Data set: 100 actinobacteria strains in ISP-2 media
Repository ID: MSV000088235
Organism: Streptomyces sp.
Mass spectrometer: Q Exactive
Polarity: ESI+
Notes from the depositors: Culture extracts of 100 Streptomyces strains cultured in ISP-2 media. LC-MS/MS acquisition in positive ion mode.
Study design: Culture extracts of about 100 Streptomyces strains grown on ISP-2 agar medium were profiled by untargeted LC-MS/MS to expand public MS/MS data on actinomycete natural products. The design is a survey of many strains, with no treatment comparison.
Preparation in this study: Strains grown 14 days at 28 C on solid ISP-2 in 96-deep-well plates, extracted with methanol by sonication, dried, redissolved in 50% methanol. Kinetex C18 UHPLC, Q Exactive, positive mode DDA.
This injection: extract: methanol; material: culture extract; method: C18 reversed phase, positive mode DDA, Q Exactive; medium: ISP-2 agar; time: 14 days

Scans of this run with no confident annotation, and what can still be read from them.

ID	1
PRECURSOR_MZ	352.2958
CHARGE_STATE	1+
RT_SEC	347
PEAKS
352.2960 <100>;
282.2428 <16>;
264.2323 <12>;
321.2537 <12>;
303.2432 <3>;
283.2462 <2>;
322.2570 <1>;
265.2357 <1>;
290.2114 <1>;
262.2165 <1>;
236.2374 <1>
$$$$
Tentative composition C20H38N3O2+. Estimated probability 0.80.
Annotated peaks: 352.2960 precursor; 321.2537 C19H33N2O2+ (loss of CH5N); 303.2432 C19H31N2O+ (loss of CH7NO); 282.2428 C17H32NO2+ (loss of C3H6N2); 264.2323 C17H30NO+ (loss of C3H8N2O); 262.2165 C17H28NO+ (loss of C3H10N2O); 236.2374 C16H30N+

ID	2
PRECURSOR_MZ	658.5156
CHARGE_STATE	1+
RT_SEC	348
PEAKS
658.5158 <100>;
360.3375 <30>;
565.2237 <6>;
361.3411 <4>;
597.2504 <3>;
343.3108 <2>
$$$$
Tentative composition C39H68N3O5+. Estimated probability 0.51.
Annotated peaks: 658.5158 precursor; 360.3375 C23H42N3+; 343.3108 C23H39N2+

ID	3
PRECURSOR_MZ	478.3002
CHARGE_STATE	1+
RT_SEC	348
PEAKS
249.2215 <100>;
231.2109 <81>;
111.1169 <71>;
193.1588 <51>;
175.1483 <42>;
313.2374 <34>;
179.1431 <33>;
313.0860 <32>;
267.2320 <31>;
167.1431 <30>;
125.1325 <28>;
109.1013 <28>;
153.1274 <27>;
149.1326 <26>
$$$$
Ranked ion formulas (unconfirmed): C23H44NO9+ (score 0.59, explains 95%). Assuming C23H44NO9+: fragment formulas: 313.2374 C18H33O4+, 267.2320 C17H31O2+, 249.2215 C17H29O+, 231.2109 C17H27+, 193.1588 C13H21O+, 179.1431 C12H19O+, 175.1483 C13H19+, 167.1431 C11H19O+, 153.1274 C10H17O+, 149.1326 C11H17+, 125.1325 C9H17+, 111.1169 C8H15+, 109.1013 C8H13+.

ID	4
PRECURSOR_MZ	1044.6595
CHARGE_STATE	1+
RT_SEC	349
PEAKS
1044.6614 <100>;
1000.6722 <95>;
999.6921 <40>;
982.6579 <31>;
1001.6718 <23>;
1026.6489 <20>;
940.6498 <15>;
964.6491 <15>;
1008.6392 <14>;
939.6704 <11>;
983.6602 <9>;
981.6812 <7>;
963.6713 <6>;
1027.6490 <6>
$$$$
Tentatively Neocopiamycin A, CC(CCCC=CCCCNC(=N)N)CC(C)C1OC(=O)C=CC(C)C(O)CC(O)C(C)C(O)CCC(C)C(O)CC2(O)OC(CC(OC(=O)CC(=O)O)CC(O)CC(O)C(C)C(O)C=CC1C)CC(O)C2O or a related isomer (C53H93N3O17, [M+H]+). Likely class: Macrolides and analogues. Estimated probability 0.52.
Chance of each structure for C53H93N3O17 [M+H]+: 45% Neocopiamycin A, CC(CCCC=CCCCNC(=N)N)CC(C)C1OC(=O)C=CC(C)C(O)CC(O)C(C)C(O)CCC(C)C(O)CC2(O)OC(CC(OC(=O)CC(=O)O)CC(O)CC(O)C(C)C(O)C=CC1C)CC(O)C2O; 3% CNC(=N)NCCCC=CCCCC(C)CC(C)C1CC=CC(O)C(C)C(O)CC(O)CC(OC(=O)CC(=O)O)CC2CC(O)C(O)C(O)(CC(O)C(C)CCC(O)C(C)C(O)CC(O)C(C)C=CC(=O)O1)O2 (in silico); 52% something else
Annotated peaks: 1044.6614 precursor; 1026.6489 C53H92N3O16+ (loss of H2O); 1008.6392 C53H90N3O15+ (loss of 2 H2O); 1000.6722 C52H94N3O15+ (loss of CO2); 982.6579 C52H92N3O14+ (loss of CH2O3); 964.6491 C52H90N3O13+ (loss of CH4O4); 940.6498 C50H90N3O13+; 939.6704 C51H93N3O12+•

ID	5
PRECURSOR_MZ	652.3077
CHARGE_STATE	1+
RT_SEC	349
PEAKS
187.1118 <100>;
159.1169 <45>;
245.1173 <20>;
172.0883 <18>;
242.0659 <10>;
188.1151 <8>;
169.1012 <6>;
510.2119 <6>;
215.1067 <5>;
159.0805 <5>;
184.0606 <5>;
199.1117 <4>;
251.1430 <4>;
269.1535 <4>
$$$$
Small ions: 169.1012 C13H13+, 159.1169 C12H15+.

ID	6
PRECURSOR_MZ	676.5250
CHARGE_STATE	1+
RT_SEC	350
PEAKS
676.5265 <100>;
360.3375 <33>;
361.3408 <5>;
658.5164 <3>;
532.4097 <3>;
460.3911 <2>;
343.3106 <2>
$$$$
Ranked ion formulas (unconfirmed): C39H70N3O6+ (score 0.76, explains 89%). Top candidate: [M+H]+ of C39H69N3O6. Assuming C39H70N3O6+: fragments: 658.5164 C39H68N3O5+, 532.4097 C31H54N3O4+, 360.3375 C23H42N3+, 343.3106 C23H39N2+. Mass differences fit H2O to 658.5164.

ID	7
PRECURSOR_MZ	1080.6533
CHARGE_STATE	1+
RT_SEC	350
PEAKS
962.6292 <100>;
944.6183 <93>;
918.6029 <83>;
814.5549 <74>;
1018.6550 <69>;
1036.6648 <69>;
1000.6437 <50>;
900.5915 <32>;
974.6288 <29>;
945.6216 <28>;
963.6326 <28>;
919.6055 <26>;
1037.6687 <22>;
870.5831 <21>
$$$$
Likely Niphithricin A, Copiamycin, CNC(=N)NCCCC=CCCCC(C)CC(C)C1OC(=O)C=CC(C)C(O)CC(O)C(C)C(O)CCC(C)C(O)CC2(O)OC(CC(OC(=O)CC(=O)O)CC(O)CC(O)C(C)C(O)C=CC1C)CC(O)C2O or a close isomer (C54H95N3O17, [M+Na]+). Estimated probability 0.76.
Chance of each structure for C54H95N3O17 [M+Na]+: 11% Niphithricin A, Copiamycin, CNC(=N)NCCCC=CCCCC(C)CC(C)C1OC(=O)C=CC(C)C(O)CC(O)C(C)C(O)CCC(C)C(O)CC2(O)OC(CC(OC(=O)CC(=O)O)CC(O)CC(O)C(C)C(O)C=CC1C)CC(O)C2O; 89% something else
Annotated peaks: 1036.6648 C53H95N3NaO15+ (loss of CO2); 1018.6550 C53H93N3NaO14+ (loss of CH2O3); 1000.6437 C53H91N3NaO13+ (loss of CH4O4); 918.6029 C48H85N3NaO12+; 900.5915 C48H83N3NaO11+

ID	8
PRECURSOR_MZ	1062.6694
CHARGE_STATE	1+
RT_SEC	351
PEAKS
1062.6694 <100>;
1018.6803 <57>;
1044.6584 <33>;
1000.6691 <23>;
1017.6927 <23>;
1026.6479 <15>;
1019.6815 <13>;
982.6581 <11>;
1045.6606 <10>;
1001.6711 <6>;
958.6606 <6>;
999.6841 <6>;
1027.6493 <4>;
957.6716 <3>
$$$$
Tentative composition C53H96N3O18+. This ion alone may not settle the call. Estimated probability 0.89.
Annotated peaks: 1062.6694 precursor; 1044.6584 C53H94N3O17+ (loss of H2O); 1026.6479 C53H92N3O16+ (loss of 2 H2O); 1018.6803 C52H96N3O16+ (loss of CO2); 1000.6691 C52H94N3O15+ (loss of CH2O3); 982.6581 C52H92N3O14+ (loss of CH4O4); 958.6606 C50H92N3O14+

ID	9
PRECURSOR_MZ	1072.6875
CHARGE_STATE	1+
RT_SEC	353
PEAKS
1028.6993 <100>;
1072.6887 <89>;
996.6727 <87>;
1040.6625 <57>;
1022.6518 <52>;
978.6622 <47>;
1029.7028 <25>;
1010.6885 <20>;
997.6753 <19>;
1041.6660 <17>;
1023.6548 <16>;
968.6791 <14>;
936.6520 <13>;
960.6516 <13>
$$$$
C55H98N3O17+; most likely C55H97N3O17 as [M+H]+. No structure assigned. Likely class: Macrolides and analogues. Estimated probability 0.86.
Annotated peaks: 1072.6887 precursor; 1040.6625 C54H94N3O16+ (loss of CH4O); 1028.6993 C54H98N3O15+ (loss of CO2); 1022.6518 C54H92N3O15+ (loss of CH6O2); 1010.6885 C54H96N3O14+ (loss of CH2O3); 996.6727 C53H94N3O14+ (loss of C2H4O3); 978.6622 C53H92N3O13+ (loss of C2H6O4); 968.6791 C52H94N3O13+; 960.6516 C53H90N3O12+; 936.6520 C51H90N3O12+

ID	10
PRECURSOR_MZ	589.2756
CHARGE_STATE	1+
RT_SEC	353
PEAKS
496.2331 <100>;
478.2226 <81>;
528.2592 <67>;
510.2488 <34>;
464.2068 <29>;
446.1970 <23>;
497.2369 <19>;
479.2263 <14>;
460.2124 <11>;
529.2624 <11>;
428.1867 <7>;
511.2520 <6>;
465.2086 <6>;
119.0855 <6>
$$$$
Tentative composition C30H41N2O10+. Estimated probability 0.55.
Annotated peaks: 528.2592 C29H38NO8+ (loss of CH3NO2); 510.2488 C29H36NO7+ (loss of CH5NO3); 496.2331 C28H34NO7+ (loss of C2H7NO3); 478.2226 C28H32NO6+; 464.2068 C27H30NO6+; 460.2124 C28H30NO5+; 446.1970 C27H28NO5+; 428.1867 C27H26NO4+; 119.0855 C9H11+

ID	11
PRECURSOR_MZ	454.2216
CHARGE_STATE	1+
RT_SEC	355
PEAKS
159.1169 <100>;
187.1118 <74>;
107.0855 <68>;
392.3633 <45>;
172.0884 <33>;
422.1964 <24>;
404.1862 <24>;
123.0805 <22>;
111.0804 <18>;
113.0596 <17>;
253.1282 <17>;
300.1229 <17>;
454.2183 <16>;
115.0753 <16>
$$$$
Tentative composition C26H32NO6+. Estimated probability 0.59.
Annotated peaks: 454.2183 precursor; 422.1964 C25H28NO5+ (loss of CH4O); 404.1862 C25H26NO4+ (loss of CH6O2); 300.1229 C17H18NO4+; 187.1118 C13H15O+; 172.0884 C12H12O+•; 159.1169 C12H15+; 123.0805 C8H11O+; 115.0753 C6H11O2+; 113.0596 C6H9O2+; 111.0804 C7H11O+; 107.0855 C8H11+

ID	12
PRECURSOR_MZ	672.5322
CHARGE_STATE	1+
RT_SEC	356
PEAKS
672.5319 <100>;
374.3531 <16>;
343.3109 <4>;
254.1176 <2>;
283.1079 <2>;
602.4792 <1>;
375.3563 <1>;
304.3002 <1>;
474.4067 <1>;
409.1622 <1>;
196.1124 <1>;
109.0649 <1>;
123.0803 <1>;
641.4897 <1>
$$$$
Ranked ion formulas (unconfirmed): C40H70N3O5+ (score 0.10, explains 86%). Small ions: 109.0649 C7H9O+.

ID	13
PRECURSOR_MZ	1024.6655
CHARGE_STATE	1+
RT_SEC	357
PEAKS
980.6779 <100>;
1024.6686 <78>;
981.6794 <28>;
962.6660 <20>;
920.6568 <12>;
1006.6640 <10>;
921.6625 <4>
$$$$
Tentative composition C54H94N3O15+. Estimated probability 0.72.
Annotated peaks: 1024.6686 precursor; 980.6779 C53H94N3O13+ (loss of CO2); 962.6660 C53H92N3O12+ (loss of CH2O3); 920.6568 C51H90N3O11+

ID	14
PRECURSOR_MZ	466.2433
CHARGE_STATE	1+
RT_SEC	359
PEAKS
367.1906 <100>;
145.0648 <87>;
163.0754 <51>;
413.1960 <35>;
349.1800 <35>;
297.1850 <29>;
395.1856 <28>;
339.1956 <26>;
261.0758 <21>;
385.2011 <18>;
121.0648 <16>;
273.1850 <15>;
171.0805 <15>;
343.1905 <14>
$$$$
Tentative composition C24H36NO8+. Estimated probability 0.87.
Annotated peaks: 413.1960 C24H29O6+ (loss of 2 H2O + NH3); 395.1856 C24H27O5+ (loss of H9NO3); 385.2011 C23H29O5+ (loss of CH7NO3); 367.1906 C23H27O4+ (loss of CH9NO4); 349.1800 C23H25O3+; 343.1905 C21H27O4+; 339.1956 C22H27O3+; 297.1850 C20H25O2+; 273.1850 C18H25O2+; 261.0758 C14H13O5+; 171.0805 C12H11O+; 163.0754 C10H11O2+; 145.0648 C10H9O+; 121.0648 C8H9O+

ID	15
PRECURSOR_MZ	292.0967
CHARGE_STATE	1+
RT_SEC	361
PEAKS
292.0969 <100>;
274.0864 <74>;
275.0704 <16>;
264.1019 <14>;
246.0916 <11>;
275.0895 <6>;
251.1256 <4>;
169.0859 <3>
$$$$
C18H14NO3+; most likely C18H13NO3 as [M+H]+. No structure assigned. Estimated probability 0.83.
Annotated peaks: 292.0969 precursor; 275.0704 C18H11O3+ (loss of NH3); 274.0864 C18H12NO2+ (loss of H2O); 264.1019 C17H14NO2+ (loss of CO); 246.0916 C17H12NO+ (loss of CH2O2)

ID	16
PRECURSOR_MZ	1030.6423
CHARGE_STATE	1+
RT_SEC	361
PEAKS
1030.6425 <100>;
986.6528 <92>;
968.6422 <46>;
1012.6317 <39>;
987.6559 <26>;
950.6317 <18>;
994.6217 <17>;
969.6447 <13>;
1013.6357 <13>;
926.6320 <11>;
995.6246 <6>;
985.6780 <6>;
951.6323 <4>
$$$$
Mass differences fit H2O to 1012.6317, 2 H2O to 994.6217, CO2 to 986.6528.

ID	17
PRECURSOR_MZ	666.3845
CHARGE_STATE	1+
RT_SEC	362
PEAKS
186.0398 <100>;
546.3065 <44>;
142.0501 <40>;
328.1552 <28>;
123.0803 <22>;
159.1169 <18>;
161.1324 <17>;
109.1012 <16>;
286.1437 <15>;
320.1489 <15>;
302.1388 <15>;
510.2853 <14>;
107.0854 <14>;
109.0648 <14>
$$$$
C35H56NO11+; most likely C35H55NO11 as [M+H]+. No structure assigned. Estimated probability 0.85.
Annotated peaks: 546.3065 C30H44NO8+; 328.1552 C19H22NO4+; 320.1489 C17H22NO5+; 302.1388 C17H20NO4+; 286.1437 C17H20NO3+; 186.0398 C7H8NO5+; 161.1324 C12H17+; 159.1169 C12H15+; 142.0501 C6H8NO3+; 123.0803 C8H11O+; 109.1012 C8H13+; 109.0648 C7H9O+; 107.0854 C8H11+

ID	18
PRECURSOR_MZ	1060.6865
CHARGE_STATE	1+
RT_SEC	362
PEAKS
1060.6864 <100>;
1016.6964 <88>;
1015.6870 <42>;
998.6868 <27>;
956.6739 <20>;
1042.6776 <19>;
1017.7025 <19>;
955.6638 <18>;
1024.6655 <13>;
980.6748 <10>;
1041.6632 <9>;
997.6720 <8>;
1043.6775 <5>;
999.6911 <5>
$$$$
Tentative composition C54H98N3O17+. This ion alone may not settle the call. Estimated probability 0.85.
Annotated peaks: 1060.6864 precursor; 1042.6776 C54H96N3O16+ (loss of H2O); 1024.6655 C54H94N3O15+ (loss of 2 H2O); 1016.6964 C53H98N3O15+ (loss of CO2); 1015.6870 C53H97N3O15+•; 998.6868 C53H96N3O14+ (loss of CH2O3); 980.6748 C53H94N3O13+ (loss of CH4O4); 956.6739 C51H94N3O13+; 955.6638 C48H95N2O16+

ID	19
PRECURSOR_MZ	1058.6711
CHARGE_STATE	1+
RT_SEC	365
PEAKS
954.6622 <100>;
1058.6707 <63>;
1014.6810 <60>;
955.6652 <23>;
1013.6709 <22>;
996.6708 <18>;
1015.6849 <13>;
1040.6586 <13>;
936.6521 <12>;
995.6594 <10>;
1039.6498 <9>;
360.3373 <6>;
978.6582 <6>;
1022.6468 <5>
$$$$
Likely Niphithricin A, Copiamycin, CNC(=N)NCCCC=CCCCC(C)CC(C)C1OC(=O)C=CC(C)C(O)CC(O)C(C)C(O)CCC(C)C(O)CC2(O)OC(CC(OC(=O)CC(=O)O)CC(O)CC(O)C(C)C(O)C=CC1C)CC(O)C2O or a close isomer (C54H95N3O17, [M+H]+). Estimated probability 0.73.
Chance of each structure for C54H95N3O17 [M+H]+: 34% Niphithricin A, Copiamycin, CNC(=N)NCCCC=CCCCC(C)CC(C)C1OC(=O)C=CC(C)C(O)CC(O)C(C)C(O)CCC(C)C(O)CC2(O)OC(CC(OC(=O)CC(=O)O)CC(O)CC(O)C(C)C(O)C=CC1C)CC(O)C2O; 66% something else
Annotated peaks: 1058.6707 precursor; 1040.6586 C54H94N3O16+ (loss of H2O); 1022.6468 C54H92N3O15+ (loss of 2 H2O); 1014.6810 C53H96N3O15+ (loss of CO2); 1013.6709 C53H95N3O15+•; 996.6708 C53H94N3O14+ (loss of CH2O3); 978.6582 C53H92N3O13+ (loss of CH4O4); 954.6622 C51H92N3O13+; 936.6521 C51H90N3O12+; 360.3373 C23H42N3+

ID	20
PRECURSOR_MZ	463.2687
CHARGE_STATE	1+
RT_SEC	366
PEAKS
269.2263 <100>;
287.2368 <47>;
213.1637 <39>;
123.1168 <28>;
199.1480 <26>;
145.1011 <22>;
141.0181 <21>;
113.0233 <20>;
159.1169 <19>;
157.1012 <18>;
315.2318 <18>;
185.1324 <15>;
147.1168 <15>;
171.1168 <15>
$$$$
Tentative composition C26H39O7+. This ion alone may not settle the call. Estimated probability 0.85.
Annotated peaks: 315.2318 C21H31O2+; 287.2368 C20H31O+; 269.2263 C20H29+; 213.1637 C16H21+; 199.1480 C15H19+; 185.1324 C14H17+; 171.1168 C13H15+; 159.1169 C12H15+; 157.1012 C12H13+; 147.1168 C11H15+; 145.1011 C11H13+; 141.0181 C6H5O4+; 123.1168 C9H15+; 113.0233 C5H5O3+

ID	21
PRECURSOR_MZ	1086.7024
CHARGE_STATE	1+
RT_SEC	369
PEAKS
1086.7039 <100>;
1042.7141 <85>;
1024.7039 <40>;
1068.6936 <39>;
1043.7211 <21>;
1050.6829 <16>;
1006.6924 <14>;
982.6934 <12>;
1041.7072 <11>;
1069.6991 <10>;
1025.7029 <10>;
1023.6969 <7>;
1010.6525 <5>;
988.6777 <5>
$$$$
Mass differences fit H2O to 1068.6936, 2 H2O to 1050.6829, CO2 to 1042.7141.

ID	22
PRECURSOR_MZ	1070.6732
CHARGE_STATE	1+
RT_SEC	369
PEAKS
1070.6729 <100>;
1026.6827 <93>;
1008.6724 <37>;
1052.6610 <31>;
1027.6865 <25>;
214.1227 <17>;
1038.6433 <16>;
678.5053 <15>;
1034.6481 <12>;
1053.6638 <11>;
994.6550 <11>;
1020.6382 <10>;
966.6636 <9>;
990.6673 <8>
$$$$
Mass differences fit H2O to 1052.6610, CH4O to 1038.6433, 2 H2O to 1034.6481, CO2 to 1026.6827.

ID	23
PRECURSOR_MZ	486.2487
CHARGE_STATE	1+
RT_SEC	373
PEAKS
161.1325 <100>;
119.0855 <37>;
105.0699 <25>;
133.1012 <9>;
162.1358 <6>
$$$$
Small ions: 161.1325 C12H17+, 133.1012 C10H13+, 119.0855 C9H11+, 105.0699 C8H9+.

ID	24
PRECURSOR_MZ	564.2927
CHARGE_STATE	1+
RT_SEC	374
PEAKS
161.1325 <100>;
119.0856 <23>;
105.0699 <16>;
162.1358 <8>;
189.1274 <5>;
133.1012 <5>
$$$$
Small ions: 161.1325 C12H17+, 119.0856 C9H11+, 105.0699 C8H9+.

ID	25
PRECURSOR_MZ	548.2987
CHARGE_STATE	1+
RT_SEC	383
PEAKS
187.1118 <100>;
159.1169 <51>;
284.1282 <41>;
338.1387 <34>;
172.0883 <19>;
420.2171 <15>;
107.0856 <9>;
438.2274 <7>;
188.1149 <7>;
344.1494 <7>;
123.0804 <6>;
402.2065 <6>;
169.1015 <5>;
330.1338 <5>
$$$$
Tentative composition C28H42N3O8+. This ion alone may not settle the call. Estimated probability 0.75.
Annotated peaks: 438.2274 C26H32NO5+; 420.2171 C26H30NO4+; 402.2065 C26H28NO3+; 344.1494 C19H22NO5+; 330.1338 C18H20NO5+; 284.1282 C17H18NO3+; 187.1118 C13H15O+; 172.0883 C12H12O+•; 169.1015 C13H13+; 159.1169 C12H15+; 123.0804 C8H11O+; 107.0856 C8H11+

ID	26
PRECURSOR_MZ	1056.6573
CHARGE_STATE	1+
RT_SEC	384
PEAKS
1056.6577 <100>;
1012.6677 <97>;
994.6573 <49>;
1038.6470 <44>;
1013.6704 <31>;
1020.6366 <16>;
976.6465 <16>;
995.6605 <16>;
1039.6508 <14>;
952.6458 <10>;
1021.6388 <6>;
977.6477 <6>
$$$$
Tentatively TMC 34, CNC(=N)NCCCC=CCCC=C(C)CC(C)C1OC(=O)C=CC(C)C(O)CC(O)C(C)C(O)CCC(C)C(O)CC2(O)OC(CC(OC(=O)CC(=O)O)CC(O)CC(O)C(C)C(O)C=CC1C)CC(O)C2O or a related isomer (C54H93N3O17, [M+H]+). Likely class: Macrolides and analogues. Estimated probability 0.53.
Chance of each structure for C54H93N3O17 [M+H]+: 41% TMC 34, CNC(=N)NCCCC=CCCC=C(C)CC(C)C1OC(=O)C=CC(C)C(O)CC(O)C(C)C(O)CCC(C)C(O)CC2(O)OC(CC(OC(=O)CC(=O)O)CC(O)CC(O)C(C)C(O)C=CC1C)CC(O)C2O; 59% something else
Annotated peaks: 1056.6577 precursor; 1038.6470 C54H92N3O16+ (loss of H2O); 1020.6366 C54H90N3O15+ (loss of 2 H2O); 1012.6677 C53H94N3O15+ (loss of CO2); 994.6573 C53H92N3O14+ (loss of CH2O3); 976.6465 C53H90N3O13+ (loss of CH4O4); 952.6458 C51H90N3O13+

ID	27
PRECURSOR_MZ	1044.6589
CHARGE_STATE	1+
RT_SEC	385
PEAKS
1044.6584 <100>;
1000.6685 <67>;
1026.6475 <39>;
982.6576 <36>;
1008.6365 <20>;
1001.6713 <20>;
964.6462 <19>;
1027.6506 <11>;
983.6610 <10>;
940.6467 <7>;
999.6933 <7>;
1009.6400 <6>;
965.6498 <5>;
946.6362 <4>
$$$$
Tentatively Neocopiamycin A, CC(CCCC=CCCCNC(=N)N)CC(C)C1OC(=O)C=CC(C)C(O)CC(O)C(C)C(O)CCC(C)C(O)CC2(O)OC(CC(OC(=O)CC(=O)O)CC(O)CC(O)C(C)C(O)C=CC1C)CC(O)C2O or a related isomer (C53H93N3O17, [M+H]+). Likely class: Macrolides and analogues. Estimated probability 0.53.
Chance of each structure for C53H93N3O17 [M+H]+: 45% Neocopiamycin A, CC(CCCC=CCCCNC(=N)N)CC(C)C1OC(=O)C=CC(C)C(O)CC(O)C(C)C(O)CCC(C)C(O)CC2(O)OC(CC(OC(=O)CC(=O)O)CC(O)CC(O)C(C)C(O)C=CC1C)CC(O)C2O; 3% CNC(=N)NCCCC=CCCCC(C)CC(C)C1CC=CC(O)C(C)C(O)CC(O)CC(OC(=O)CC(=O)O)CC2CC(O)C(O)C(O)(CC(O)C(C)CCC(O)C(C)C(O)CC(O)C(C)C=CC(=O)O1)O2 (in silico); 52% something else
Annotated peaks: 1044.6584 precursor; 1026.6475 C53H92N3O16+ (loss of H2O); 1008.6365 C53H90N3O15+ (loss of 2 H2O); 1000.6685 C52H94N3O15+ (loss of CO2); 982.6576 C52H92N3O14+ (loss of CH2O3); 964.6462 C52H90N3O13+ (loss of CH4O4); 946.6362 C52H88N3O12+ (loss of CH6O5); 940.6467 C50H90N3O13+

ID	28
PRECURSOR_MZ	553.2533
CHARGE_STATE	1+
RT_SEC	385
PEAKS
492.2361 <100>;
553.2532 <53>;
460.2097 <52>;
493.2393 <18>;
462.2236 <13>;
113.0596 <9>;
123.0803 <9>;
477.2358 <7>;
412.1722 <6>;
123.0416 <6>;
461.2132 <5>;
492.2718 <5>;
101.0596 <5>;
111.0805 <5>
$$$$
C28H38N2NaO8+; most likely C28H38N2O8 as [M+Na]+. No structure assigned. Estimated probability 0.77.
Annotated peaks: 553.2532 precursor; 492.2361 C27H35NNaO6+ (loss of CH3NO2); 462.2236 C26H33NNaO5+ (loss of C2H5NO3); 412.1722 C21H27NNaO6+; 123.0803 C8H11O+; 123.0416 C5H8NaO2+; 113.0596 C6H9O2+; 111.0805 C7H11O+; 101.0596 C5H9O2+

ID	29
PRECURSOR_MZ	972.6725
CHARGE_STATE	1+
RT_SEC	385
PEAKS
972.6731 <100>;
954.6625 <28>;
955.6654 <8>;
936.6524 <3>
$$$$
C51H94N3O14+; most likely C51H93N3O14 as [M+H]+. No structure assigned. Estimated probability 0.85.
Chance of each structure for C51H93N3O14 [M+H]+: 11% CNC(=N)NCCCC=CCCCC(C)CC(C)C1OC(=O)C=CC(C)C(O)CC(O)C(C)C(O)CCC(C)C(O)CC2(O)OC(CC(O)CC(O)CC(O)C(C)C(O)C=CC1C)CC(O)C2O; 89% something else
Annotated peaks: 972.6731 precursor; 954.6625 C51H92N3O13+ (loss of H2O); 936.6524 C51H90N3O12+ (loss of 2 H2O)
